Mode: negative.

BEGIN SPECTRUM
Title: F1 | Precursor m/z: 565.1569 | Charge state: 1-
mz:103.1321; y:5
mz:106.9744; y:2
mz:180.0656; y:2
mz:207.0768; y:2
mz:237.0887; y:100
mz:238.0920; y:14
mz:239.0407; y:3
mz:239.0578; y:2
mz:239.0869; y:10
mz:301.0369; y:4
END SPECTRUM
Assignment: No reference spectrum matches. Formula candidates: C32H25N2O8-, score 0.13. Elutes at 1.2 min. Collision energy 43.

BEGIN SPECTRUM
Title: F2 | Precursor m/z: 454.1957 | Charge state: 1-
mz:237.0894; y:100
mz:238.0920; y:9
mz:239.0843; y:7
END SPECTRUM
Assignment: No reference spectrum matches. Formula candidates: C22H33NO7P-, score 0.38. Elutes at 1.3 min. Collision energy 34.

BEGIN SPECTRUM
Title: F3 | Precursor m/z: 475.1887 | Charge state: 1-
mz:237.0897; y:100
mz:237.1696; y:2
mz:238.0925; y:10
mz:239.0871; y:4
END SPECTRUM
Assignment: Ion formula probably C16H35N4O8S2-. Elutes at 1.3 min. Collision energy 36.

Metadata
Organism or sample type: Homo sapiens
Mass spectrometer: Agilent 6550 QTOF
Method: RPLC negative mode
Material: follicular fluid
This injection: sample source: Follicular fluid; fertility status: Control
Title: Dysregulated Follicular Fluid Metabolism in Women with Unexplained Infertility
Repository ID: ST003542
